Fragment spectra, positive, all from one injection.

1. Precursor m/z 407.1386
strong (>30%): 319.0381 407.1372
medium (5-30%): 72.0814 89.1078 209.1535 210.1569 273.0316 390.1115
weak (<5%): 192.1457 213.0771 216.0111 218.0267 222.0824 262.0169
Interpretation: Ranked ion formulas (unconfirmed): C18H23N4O5S+ (score 0.72, explains 65%). If right, neutral C18H22N4O5S, [M+H]+. Mass differences fit NH3 to 390.1115. By mass alone: 89.1078 C4H13N2+. Eluted at 3.8 min.

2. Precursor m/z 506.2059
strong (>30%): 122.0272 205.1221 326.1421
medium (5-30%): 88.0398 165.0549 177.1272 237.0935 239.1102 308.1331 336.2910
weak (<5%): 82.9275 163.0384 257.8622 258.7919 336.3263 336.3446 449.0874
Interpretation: Mass differences fit C6H12O6 to 326.1421. By mass alone: 88.0398 C3H6NO2+. Eluted at 3.5 min.

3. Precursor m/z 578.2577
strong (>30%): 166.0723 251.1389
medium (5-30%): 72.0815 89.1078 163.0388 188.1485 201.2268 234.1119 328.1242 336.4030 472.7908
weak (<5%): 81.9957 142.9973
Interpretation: By mass alone: 166.0723 C6H8N5O+, 89.1078 C4H13N2+. Eluted at 1.9 min.

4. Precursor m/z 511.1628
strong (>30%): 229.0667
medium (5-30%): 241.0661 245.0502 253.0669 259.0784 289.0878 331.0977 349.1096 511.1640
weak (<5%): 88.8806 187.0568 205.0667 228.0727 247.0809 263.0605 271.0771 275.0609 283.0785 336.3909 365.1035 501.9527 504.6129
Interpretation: Best ion formula, uncertain: C18H32NaO15+. Another ion of the same compound would help confirm this. Eluted at 1.8 min.

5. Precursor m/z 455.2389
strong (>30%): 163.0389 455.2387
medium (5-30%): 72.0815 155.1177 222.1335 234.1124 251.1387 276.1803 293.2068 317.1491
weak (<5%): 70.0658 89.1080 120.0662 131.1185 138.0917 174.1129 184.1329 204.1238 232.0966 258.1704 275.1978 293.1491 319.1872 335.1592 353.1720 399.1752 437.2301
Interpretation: Ion C22H35N2O8+, likely [M+H]+ of C22H34N2O8; structure open. Eluted at 4.1 min.

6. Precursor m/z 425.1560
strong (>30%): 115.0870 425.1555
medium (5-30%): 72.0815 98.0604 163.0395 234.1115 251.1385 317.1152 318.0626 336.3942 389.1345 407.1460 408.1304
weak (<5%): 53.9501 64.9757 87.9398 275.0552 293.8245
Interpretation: Fragment formulas: 407.1460 C19H23N2O8+, 389.1345 C19H21N2O7+, 251.1385 C13H19N2O3+, 115.0870 C5H11N2O+, 98.0604 C5H8NO+, 72.0815 C4H10N+. Ion C19H25N2O9+, likely [M+H]+ of C19H24N2O9; structure open. Eluted at 1.9 min.

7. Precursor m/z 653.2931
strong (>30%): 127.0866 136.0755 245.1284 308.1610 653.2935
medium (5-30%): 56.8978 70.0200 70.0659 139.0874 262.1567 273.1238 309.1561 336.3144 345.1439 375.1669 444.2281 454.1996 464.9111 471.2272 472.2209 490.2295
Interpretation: By mass alone: 136.0755 C8H10NO+, 127.0866 C6H11N2O+. Eluted at 3.1 min.

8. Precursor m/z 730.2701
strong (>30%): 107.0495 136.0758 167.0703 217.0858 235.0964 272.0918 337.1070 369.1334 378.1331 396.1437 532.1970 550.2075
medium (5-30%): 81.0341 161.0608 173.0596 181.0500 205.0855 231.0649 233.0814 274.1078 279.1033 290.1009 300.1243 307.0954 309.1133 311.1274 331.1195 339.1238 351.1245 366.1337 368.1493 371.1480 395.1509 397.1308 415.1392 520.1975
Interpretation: Mass differences fit C6H12O6 to 550.2075. By mass alone: 167.0703 C9H11O3+, 136.0758 C8H10NO+, 107.0495 C7H7O+. Eluted at 3.9 min.

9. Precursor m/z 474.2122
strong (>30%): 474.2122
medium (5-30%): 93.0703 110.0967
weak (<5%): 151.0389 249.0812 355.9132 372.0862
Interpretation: Best ion formula, uncertain: C25H32NO8+. Another ion of the same compound would help confirm this. Eluted at 3.8 min.

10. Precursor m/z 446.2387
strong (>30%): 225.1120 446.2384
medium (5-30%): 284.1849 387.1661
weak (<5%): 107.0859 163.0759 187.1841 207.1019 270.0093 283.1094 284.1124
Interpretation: Best ion formula, uncertain: C21H36NO9+. Another ion of the same compound would help confirm this. Eluted at 3.7 min.

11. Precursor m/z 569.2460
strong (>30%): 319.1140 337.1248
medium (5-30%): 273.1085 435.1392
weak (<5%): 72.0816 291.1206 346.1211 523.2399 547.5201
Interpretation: Ranked ion formulas (unconfirmed): C25H37N4O11+ (score 0.09, explains 83%). Eluted at 1.9 min.

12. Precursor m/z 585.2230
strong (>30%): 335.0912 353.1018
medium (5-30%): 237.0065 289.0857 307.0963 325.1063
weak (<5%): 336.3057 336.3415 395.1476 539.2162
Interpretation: Ranked ion formulas (unconfirmed): C25H37N4O10S+ (score 0.19, explains 77%); C28H38N2NaO8S+ (score 0.12, explains 74%). Eluted at 2.7 min.

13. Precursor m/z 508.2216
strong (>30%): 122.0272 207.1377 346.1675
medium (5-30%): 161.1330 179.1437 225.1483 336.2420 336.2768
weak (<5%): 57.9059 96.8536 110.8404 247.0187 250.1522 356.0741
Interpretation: Best ion formula, uncertain: C22H38NO10S+. Eluted at 3.7 min.

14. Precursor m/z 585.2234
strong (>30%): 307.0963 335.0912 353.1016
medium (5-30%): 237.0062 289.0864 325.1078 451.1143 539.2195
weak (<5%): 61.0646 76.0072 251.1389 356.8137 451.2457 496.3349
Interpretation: Ranked ion formulas (unconfirmed): C33H33N2O8+ (score 0.88, explains 86%). If right, neutral C33H32N2O8, [M+H]+. Assuming C33H33N2O8+: main product ions: 539.2195 C32H31N2O6+, 451.1143 C23H19N2O8+, 353.1016 C20H17O6+, 335.0912 C20H15O5+, 307.0963 C19H15O4+, 289.0864 C19H13O3+. Eluted at 1.9 min.

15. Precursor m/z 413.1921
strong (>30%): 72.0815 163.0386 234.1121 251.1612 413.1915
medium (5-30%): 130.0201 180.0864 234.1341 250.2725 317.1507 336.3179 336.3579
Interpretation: Fragment formulas: 251.1612 C10H23N2O5+, 234.1341 C10H20NO5+, 234.1121 C13H16NO3+, 180.0864 C6H14NO5+, 163.0386 C9H7O3+, 72.0815 C4H10N+. Ion C19H29N2O8+, likely [M+H]+ of C19H28N2O8; structure open. Likely class: Cinnamic acids and derivatives. Eluted at 3.2 min.
Ranked candidates for C19H28N2O8 [M+H]+: O=C(C=Cc1ccc(O)c(O)c1)NCCCCNCC(=O)C(O)C(O)C(O)CO (in silico), p=0.17 | NCCCCN(C(=O)C=Cc1ccc(O)c(O)c1)C1OC(CO)C(O)C(O)C1O, p=0.06 | other, p=0.77

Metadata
Sample origin: Capsicum annuum
MS platform: Orbitrap Fusion
Material: leaf
Setting: botanical garden, adult live plants
Data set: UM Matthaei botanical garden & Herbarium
